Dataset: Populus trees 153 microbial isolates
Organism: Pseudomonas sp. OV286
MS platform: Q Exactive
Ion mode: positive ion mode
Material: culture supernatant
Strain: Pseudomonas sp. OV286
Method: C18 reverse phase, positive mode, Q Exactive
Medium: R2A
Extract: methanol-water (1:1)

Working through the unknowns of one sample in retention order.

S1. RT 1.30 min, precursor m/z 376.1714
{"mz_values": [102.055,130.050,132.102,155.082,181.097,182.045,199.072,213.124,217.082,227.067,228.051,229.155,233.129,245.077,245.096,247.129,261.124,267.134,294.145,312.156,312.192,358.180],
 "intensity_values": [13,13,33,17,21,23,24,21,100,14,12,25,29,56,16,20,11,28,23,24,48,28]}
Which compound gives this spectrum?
Ion C15H26N3O8+, likely [M+H]+ of C15H25N3O8; structure open.
Peak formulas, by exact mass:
- 312.156 C14H22N3O5+ loss of CH2O2 + H2O
- 294.145 C14H20N3O4+ loss of CH6O4
- 267.134 C13H19N2O4+
- 261.124 C14H17N2O3+
- 247.129 C10H19N2O5+
- 245.077 C9H13N2O6+
- 233.129 C13H17N2O2+
- 229.155 C11H21N2O3+
- 228.051 C9H10NO6+
- 227.067 C9H11N2O5+
- 217.082 C8H13N2O5+
- 213.124 C10H17N2O3+
- 199.072 C8H11N2O4+
- 182.045 C8H8NO4+
- 181.097 C9H13N2O2+
- 155.082 C7H11N2O2+
- 132.102 C6H14NO2+
- 130.050 C5H8NO3+
- 102.055 C4H8NO2+

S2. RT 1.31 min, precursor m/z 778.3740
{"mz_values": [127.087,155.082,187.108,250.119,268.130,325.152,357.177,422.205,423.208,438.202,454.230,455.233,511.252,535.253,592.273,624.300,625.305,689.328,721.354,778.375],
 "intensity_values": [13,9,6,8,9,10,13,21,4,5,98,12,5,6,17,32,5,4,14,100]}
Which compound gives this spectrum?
Ion C34H52N9O12+, likely [M+H]+ of C34H51N9O12; structure open.
Possible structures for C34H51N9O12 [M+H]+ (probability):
- CC(NC(=O)C1CCCN1C(=O)CNC(=O)C1CC(O)CN1C(=O)C1CCCN1C(=O)CNC(=O)C1CC(O)CN1C(=O)C1CCCN1C(=O)CN)C(=O)O (in silico): 0.12
- other: 0.88
Peak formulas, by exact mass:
- 778.375 C34H52N9O12+ (precursor)
- 721.354 C32H49N8O11+ loss of C2H3NO
- 592.273 C26H38N7O9+
- 250.119 C12H16N3O3+
- 187.108 C8H15N2O3+
- 155.082 C7H11N2O2+
- 127.087 C6H11N2O+

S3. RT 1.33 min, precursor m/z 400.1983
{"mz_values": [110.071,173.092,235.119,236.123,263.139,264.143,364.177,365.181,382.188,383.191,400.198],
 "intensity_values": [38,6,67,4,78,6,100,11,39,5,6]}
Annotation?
[M+H]+ of C20H25N5O4; a weak lead is NC(Cc1cnc[nH]1)C(=O)N1CCCC1C(=O)NC(Cc1ccccc1)C(=O)O or something close to it. Class: Polypeptides.
Possible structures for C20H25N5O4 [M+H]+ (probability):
- NC(Cc1cnc[nH]1)C(=O)N1CCCC1C(=O)NC(Cc1ccccc1)C(=O)O: 0.63
- other: 0.37
Peak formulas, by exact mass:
- 400.198 C20H26N5O4+ (precursor)
- 382.188 C20H24N5O3+ loss of H2O
- 364.177 C20H22N5O2+ loss of 2 H2O
- 263.139 C14H19N2O3+
- 235.119 C11H15N4O2+
- 173.092 C7H13N2O3+
- 110.071 C5H8N3+

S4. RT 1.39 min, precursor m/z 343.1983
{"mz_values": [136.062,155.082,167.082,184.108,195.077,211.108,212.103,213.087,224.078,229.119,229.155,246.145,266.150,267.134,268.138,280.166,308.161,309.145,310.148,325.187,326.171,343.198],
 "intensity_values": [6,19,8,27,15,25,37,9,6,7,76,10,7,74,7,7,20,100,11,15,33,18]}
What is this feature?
Ion C15H27N4O5+, likely [M+H]+ of C15H26N4O5; structure open.
Peak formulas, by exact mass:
- 343.198 C15H27N4O5+ (precursor)
- 326.171 C15H24N3O5+ loss of NH3
- 325.187 C15H25N4O4+ loss of H2O
- 308.161 C15H22N3O4+ loss of H2O + NH3
- 280.166 C14H22N3O3+ loss of CH5NO2
- 267.134 C13H19N2O4+ loss of C2H8N2O
- 266.150 C13H20N3O3+ loss of C2H7NO2
- 246.145 C10H20N3O4+ loss of C5H7NO
- 229.155 C11H21N2O3+
- 229.119 C10H17N2O4+
- 213.087 C9H13N2O4+
- 212.103 C9H14N3O3+
- 211.108 C10H15N2O3+
- 195.077 C9H11N2O3+
- 184.108 C8H14N3O2+
- 167.082 C8H11N2O2+
- 155.082 C7H11N2O2+

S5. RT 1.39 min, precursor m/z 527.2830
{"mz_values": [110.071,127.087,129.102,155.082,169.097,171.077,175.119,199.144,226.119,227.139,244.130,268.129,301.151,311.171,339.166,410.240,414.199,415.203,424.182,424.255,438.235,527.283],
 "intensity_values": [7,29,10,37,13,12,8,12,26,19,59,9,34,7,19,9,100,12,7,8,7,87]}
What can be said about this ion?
Ion C23H39N6O8+, likely [M+H]+ of C23H38N6O8; structure open. A better scan would help confirm this.
Peak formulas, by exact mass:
- 527.283 C23H39N6O8+ (precursor)
- 438.235 C20H32N5O6+ loss of C3H7NO2
- 424.255 C20H34N5O5+
- 424.182 C18H26N5O7+
- 414.199 C17H28N5O7+
- 410.240 C19H32N5O5+
- 339.166 C15H23N4O5+
- 301.151 C12H21N4O5+
- 268.129 C12H18N3O4+
- 244.130 C10H18N3O4+
- 227.139 C11H19N2O3+
- 226.119 C10H16N3O3+
- 199.144 C10H19N2O2+
- 175.119 C6H15N4O2+
- 171.077 C7H11N2O3+
- 169.097 C8H13N2O2+
- 155.082 C7H11N2O2+
- 127.087 C6H11N2O+
- 110.071 C5H8N3+

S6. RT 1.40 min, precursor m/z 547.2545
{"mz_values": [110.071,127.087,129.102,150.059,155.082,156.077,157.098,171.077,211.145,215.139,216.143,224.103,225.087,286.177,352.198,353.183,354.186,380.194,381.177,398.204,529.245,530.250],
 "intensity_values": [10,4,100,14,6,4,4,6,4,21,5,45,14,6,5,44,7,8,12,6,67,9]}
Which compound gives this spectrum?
Ion formula probably C28H36N4NaO6+. Another ion of the same compound would help confirm this.
Peak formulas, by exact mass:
- 398.204 C20H29N3NaO4+
- 380.194 C20H27N3NaO3+
- 286.177 C13H24N3O4+
- 225.087 C10H13N2O4+
- 224.103 C10H14N3O3+
- 215.139 C10H19N2O3+
- 211.145 C11H19N2O2+
- 171.077 C7H11N2O3+
- 157.098 C7H13N2O2+
- 156.077 C6H10N3O2+
- 155.082 C7H11N2O2+
- 127.087 C6H11N2O+
- 110.071 C5H8N3+

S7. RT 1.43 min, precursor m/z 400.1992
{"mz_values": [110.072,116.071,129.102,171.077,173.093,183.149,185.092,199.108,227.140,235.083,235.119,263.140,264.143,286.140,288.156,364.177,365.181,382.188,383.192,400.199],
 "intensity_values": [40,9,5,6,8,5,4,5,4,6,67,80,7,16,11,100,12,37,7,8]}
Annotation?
[M+H]+ of C20H25N5O4; a weak lead is NC(Cc1cnc[nH]1)C(=O)N1CCCC1C(=O)NC(Cc1ccccc1)C(=O)O or something close to it. Class: Polypeptides.
Possible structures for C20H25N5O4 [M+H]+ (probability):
- NC(Cc1cnc[nH]1)C(=O)N1CCCC1C(=O)NC(Cc1ccccc1)C(=O)O: 0.61
- other: 0.39
Peak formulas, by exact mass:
- 400.199 C20H26N5O4+ (precursor)
- 382.188 C20H24N5O3+ loss of H2O
- 364.177 C20H22N5O2+ loss of 2 H2O
- 263.140 C14H19N2O3+
- 235.119 C11H15N4O2+
- 235.083 C10H11N4O3+
- 227.140 C11H19N2O3+
- 199.108 C9H15N2O3+
- 185.092 C8H13N2O3+
- 183.149 C10H19N2O+
- 173.093 C7H13N2O3+
- 171.077 C7H11N2O3+
- 116.071 C5H10NO2+
- 110.072 C5H8N3+

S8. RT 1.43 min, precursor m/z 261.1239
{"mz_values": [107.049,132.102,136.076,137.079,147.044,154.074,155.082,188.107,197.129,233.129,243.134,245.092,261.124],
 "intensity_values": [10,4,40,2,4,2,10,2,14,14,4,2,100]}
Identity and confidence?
Likely cyclo(tyrosyl-prolyl), O=C1NC(Cc2ccc(O)cc2)C(=O)N2CCCC12 or a close isomer (C14H16N2O3, [M+H]+). Class: Carboxylic acids and derivatives.
Possible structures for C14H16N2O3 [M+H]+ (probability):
- cyclo(tyrosyl-prolyl), O=C1NC(Cc2ccc(O)cc2)C(=O)N2CCCC12: 0.41
- other: 0.59
Peak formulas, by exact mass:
- 261.124 C14H17N2O3+ (precursor)
- 245.092 C13H13N2O3+ loss of CH4
- 233.129 C13H17N2O2+ loss of CO
- 188.107 C12H14NO+ loss of C2H3NO2
- 155.082 C7H11N2O2+
- 147.044 C9H7O2+
- 136.076 C8H10NO+
- 107.049 C7H7O+

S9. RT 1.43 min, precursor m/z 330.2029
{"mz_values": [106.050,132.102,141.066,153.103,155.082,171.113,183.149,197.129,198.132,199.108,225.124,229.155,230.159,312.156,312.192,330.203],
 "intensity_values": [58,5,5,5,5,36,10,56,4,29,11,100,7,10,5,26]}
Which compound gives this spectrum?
[M+H]+ of C15H27N3O5; a weak lead is Thr-Pro-Ile, CCC(C)C(NC(=O)C1CCCN1C(=O)C(N)C(C)O)C(=O)O or something close to it.
Possible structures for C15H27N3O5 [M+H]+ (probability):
- Thr-Pro-Ile, CCC(C)C(NC(=O)C1CCCN1C(=O)C(N)C(C)O)C(=O)O: 0.12
- other: 0.88
Peak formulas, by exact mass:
- 330.203 C15H28N3O5+ (precursor)
- 312.192 C15H26N3O4+ loss of H2O
- 229.155 C11H21N2O3+
- 225.124 C11H17N2O3+
- 199.108 C9H15N2O3+
- 197.129 C10H17N2O2+
- 183.149 C10H19N2O+
- 171.113 C8H15N2O2+
- 155.082 C7H11N2O2+
- 153.103 C8H13N2O+
- 141.066 C6H9N2O2+
- 132.102 C6H14NO2+
- 106.050 C3H8NO3+

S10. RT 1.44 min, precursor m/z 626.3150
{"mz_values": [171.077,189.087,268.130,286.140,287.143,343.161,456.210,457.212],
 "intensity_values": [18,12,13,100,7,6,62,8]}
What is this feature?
Ion formula probably C27H44N7O10+.
Peak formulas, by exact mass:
- 456.210 C19H30N5O8+
- 268.130 C12H18N3O4+
- 189.087 C7H13N2O4+
- 171.077 C7H11N2O3+

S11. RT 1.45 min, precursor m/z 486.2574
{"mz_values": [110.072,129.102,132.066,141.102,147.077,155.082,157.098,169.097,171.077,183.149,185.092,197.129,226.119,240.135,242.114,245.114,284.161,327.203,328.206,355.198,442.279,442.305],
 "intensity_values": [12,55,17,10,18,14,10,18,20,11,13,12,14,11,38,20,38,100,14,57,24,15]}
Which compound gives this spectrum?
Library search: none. No formula scored well. Small ions: 171.077 C7H11N2O3+, 169.097 C8H13N2O2+, 157.098 C7H13N2O2+, 155.082 C7H11N2O2+, 147.077 C5H11N2O3+, 141.102 C7H13N2O+, 132.066 C5H10NO3+, 110.072 C5H8N3+.

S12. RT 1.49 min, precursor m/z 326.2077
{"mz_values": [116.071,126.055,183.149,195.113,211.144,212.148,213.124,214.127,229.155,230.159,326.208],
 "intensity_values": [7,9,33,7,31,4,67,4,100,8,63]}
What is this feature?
[M+H]+ of C16H27N3O4; a weak lead is Pro-Pro-Ile, CCC(C)C(NC(=O)C1CCCN1C(=O)C1CCCN1)C(=O)O or something close to it. Class: Polypeptides.
Possible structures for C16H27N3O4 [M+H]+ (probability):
- Pro-Ile-Pro, CCC(C)C(NC(=O)C1CCCN1)C(=O)N1CCCC1C(=O)O: 0.20
- Pro-Pro-Ile, CCC(C)C(NC(=O)C1CCCN1C(=O)C1CCCN1)C(=O)O: 0.11
- Pro-Leu-Pro, CC(C)CC(NC(=O)C1CCCN1)C(=O)N1CCCC1C(=O)O: 0.08
- Pro-Pro-Leu, CC(C)CC(NC(=O)C1CCCN1C(=O)C1CCCN1)C(=O)O: 0.05
- other: 0.56
Peak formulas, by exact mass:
- 326.208 C16H28N3O4+ (precursor)
- 229.155 C11H21N2O3+ loss of C5H7NO
- 213.124 C10H17N2O3+
- 211.144 C11H19N2O2+
- 195.113 C10H15N2O2+
- 183.149 C10H19N2O+
- 126.055 C6H8NO2+
- 116.071 C5H10NO2+

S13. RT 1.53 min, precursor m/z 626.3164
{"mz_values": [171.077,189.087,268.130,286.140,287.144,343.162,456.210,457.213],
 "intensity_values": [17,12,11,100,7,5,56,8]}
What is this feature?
Ion formula probably C27H44N7O10+.
Peak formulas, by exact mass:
- 456.210 C19H30N5O8+
- 343.162 C14H23N4O6+
- 189.087 C7H13N2O4+
- 171.077 C7H11N2O3+

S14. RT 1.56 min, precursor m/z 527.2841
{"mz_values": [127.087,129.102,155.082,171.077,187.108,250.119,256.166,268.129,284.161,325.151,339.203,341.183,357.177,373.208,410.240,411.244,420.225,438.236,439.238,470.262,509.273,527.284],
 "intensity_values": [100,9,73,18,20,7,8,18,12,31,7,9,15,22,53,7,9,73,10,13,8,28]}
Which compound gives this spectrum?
Ion C23H39N6O8+, likely [M+H]+ of C23H38N6O8; structure open.
Peak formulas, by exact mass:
- 527.284 C23H39N6O8+ (precursor)
- 509.273 C23H37N6O7+ loss of H2O
- 470.262 C21H36N5O7+ loss of C2H3NO
- 438.236 C20H32N5O6+ loss of C3H7NO2
- 420.225 C20H30N5O5+
- 410.240 C19H32N5O5+
- 373.208 C16H29N4O6+
- 357.177 C15H25N4O6+
- 341.183 C15H25N4O5+
- 339.203 C16H27N4O4+
- 325.151 C14H21N4O5+
- 284.161 C13H22N3O4+
- 268.129 C12H18N3O4+
- 256.166 C12H22N3O3+
- 250.119 C12H16N3O3+
- 187.108 C8H15N2O3+
- 171.077 C7H11N2O3+
- 155.082 C7H11N2O2+
- 127.087 C6H11N2O+

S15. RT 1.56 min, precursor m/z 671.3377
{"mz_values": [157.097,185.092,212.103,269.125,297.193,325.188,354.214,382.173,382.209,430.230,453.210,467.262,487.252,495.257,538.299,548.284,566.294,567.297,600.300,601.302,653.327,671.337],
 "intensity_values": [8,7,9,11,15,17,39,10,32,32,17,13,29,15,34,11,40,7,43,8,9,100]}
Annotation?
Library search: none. No formula scored well. Precursor loses H2O to 653.327. Small ions: 157.097 C7H13N2O2+.

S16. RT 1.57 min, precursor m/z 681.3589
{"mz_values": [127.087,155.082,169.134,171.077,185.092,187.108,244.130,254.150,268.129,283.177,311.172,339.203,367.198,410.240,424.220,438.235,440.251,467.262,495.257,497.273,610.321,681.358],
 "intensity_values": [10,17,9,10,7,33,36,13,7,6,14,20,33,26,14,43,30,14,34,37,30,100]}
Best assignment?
Ion C30H49N8O10+, likely [M+H]+ of C30H48N8O10; structure open.
Possible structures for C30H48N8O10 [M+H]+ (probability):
- CC(N)C(=O)N1CC(O)CC1C(=O)NCC(=O)N1CCCC1C(=O)NC(C(=O)NCC(=O)N1CCCC1C(=O)NC(C)C(=O)O)C(C)C (in silico): 0.13
- other: 0.87
Peak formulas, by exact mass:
- 681.358 C30H49N8O10+ (precursor)
- 610.321 C27H44N7O9+ loss of C3H5NO
- 497.273 C22H37N6O7+
- 495.257 C22H35N6O7+
- 283.177 C13H23N4O3+
- 268.129 C12H18N3O4+
- 254.150 C12H20N3O3+
- 244.130 C10H18N3O4+
- 187.108 C8H15N2O3+
- 185.092 C8H13N2O3+
- 171.077 C7H11N2O3+
- 169.134 C9H17N2O+
- 155.082 C7H11N2O2+
- 127.087 C6H11N2O+

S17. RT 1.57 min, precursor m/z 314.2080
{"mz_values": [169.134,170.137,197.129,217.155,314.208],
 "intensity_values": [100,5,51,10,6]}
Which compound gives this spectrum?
Likely Pro-Val-Val, CC(C)C(NC(=O)C(NC(=O)C1CCCN1)C(C)C)C(=O)O or a close isomer (C15H27N3O4, [M+H]+). Class: Polypeptides.
Possible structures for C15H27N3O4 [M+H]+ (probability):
- Pro-Val-Val, CC(C)C(NC(=O)C(NC(=O)C1CCCN1)C(C)C)C(=O)O: 0.79
- other: 0.21
Peak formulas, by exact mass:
- 314.208 C15H28N3O4+ (precursor)
- 217.155 C10H21N2O3+ loss of C5H7NO
- 197.129 C10H17N2O2+
- 169.134 C9H17N2O+

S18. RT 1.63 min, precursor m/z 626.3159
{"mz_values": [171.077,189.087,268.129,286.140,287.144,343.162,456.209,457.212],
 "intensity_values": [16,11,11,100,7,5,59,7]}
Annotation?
Ion formula probably C27H44N7O10+.
Peak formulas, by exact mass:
- 456.209 C19H30N5O8+
- 286.140 C12H20N3O5+
- 268.129 C12H18N3O4+
- 189.087 C7H13N2O4+
- 171.077 C7H11N2O3+

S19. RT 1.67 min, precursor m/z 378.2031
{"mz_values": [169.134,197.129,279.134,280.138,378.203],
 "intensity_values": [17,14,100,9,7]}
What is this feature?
[M+H]+ of C19H27N3O5; a weak lead is Val-Pro-Tyr, CC(C)C(N)C(=O)N1CCCC1C(=O)NC(Cc1ccc(O)cc1)C(=O)O or something close to it. Class: Carboxylic acids and derivatives.
Possible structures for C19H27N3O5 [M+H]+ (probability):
- Val-Pro-Tyr, CC(C)C(N)C(=O)N1CCCC1C(=O)NC(Cc1ccc(O)cc1)C(=O)O: 0.64
- other: 0.36
Peak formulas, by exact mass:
- 378.203 C19H28N3O5+ (precursor)
- 279.134 C14H19N2O4+ loss of C5H9NO
- 197.129 C10H17N2O2+
- 169.134 C9H17N2O+

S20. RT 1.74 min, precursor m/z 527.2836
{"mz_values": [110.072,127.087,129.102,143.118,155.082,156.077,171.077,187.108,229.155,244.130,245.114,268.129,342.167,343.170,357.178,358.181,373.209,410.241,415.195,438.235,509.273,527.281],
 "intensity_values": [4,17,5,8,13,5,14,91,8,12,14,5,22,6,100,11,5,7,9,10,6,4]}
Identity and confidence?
Ion C23H39N6O8+, likely [M+H]+ of C23H38N6O8; structure open. A better scan would help confirm this.
Peak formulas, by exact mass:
- 527.281 C23H39N6O8+ (precursor)
- 509.273 C23H37N6O7+ loss of H2O
- 438.235 C20H32N5O6+ loss of C3H7NO2
- 415.195 C16H27N6O7+
- 410.241 C19H32N5O5+
- 373.209 C16H29N4O6+
- 357.178 C15H25N4O6+
- 342.167 C15H24N3O6+
- 268.129 C12H18N3O4+
- 245.114 C10H17N2O5+
- 244.130 C10H18N3O4+
- 229.155 C11H21N2O3+
- 187.108 C8H15N2O3+
- 171.077 C7H11N2O3+
- 156.077 C6H10N3O2+
- 155.082 C7H11N2O2+
- 143.118 C7H15N2O+
- 127.087 C6H11N2O+
- 110.072 C5H8N3+

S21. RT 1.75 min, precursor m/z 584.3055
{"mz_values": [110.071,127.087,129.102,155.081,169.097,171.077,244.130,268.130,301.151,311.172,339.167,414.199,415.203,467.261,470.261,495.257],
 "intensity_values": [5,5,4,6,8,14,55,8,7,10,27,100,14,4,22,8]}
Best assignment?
Ion formula probably C25H42N7O9+.
Peak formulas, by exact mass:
- 495.257 C22H35N6O7+ loss of C3H7NO2
- 470.261 C21H36N5O7+
- 467.261 C21H35N6O6+
- 414.199 C17H28N5O7+
- 339.167 C15H23N4O5+
- 311.172 C14H23N4O4+
- 301.151 C12H21N4O5+
- 268.130 C12H18N3O4+
- 244.130 C10H18N3O4+
- 171.077 C7H11N2O3+
- 169.097 C8H13N2O2+
- 155.081 C7H11N2O2+
- 127.087 C6H11N2O+
- 110.071 C5H8N3+

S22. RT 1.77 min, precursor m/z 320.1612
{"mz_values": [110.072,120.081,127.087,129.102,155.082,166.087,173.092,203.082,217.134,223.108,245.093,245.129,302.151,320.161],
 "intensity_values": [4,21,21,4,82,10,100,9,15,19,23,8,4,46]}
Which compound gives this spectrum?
[M+H]+ of C16H21N3O4; a weak lead is Pro-Gly-Phe, O=C(CNC(=O)C1CCCN1)NC(Cc1ccccc1)C(=O)O or something close to it. Class: Polypeptides.
Possible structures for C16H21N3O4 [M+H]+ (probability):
- Pro-Gly-Phe, O=C(CNC(=O)C1CCCN1)NC(Cc1ccccc1)C(=O)O: 0.53
- other: 0.47
Peak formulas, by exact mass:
- 320.161 C16H22N3O4+ (precursor)
- 302.151 C16H20N3O3+ loss of H2O
- 245.129 C14H17N2O2+ loss of C2H5NO2
- 245.093 C13H13N2O3+ loss of C3H9NO
- 223.108 C11H15N2O3+ loss of C5H7NO
- 217.134 C13H17N2O+
- 203.082 C11H11N2O2+
- 173.092 C7H13N2O3+
- 166.087 C9H12NO2+
- 155.082 C7H11N2O2+
- 127.087 C6H11N2O+
- 110.072 C5H8N3+
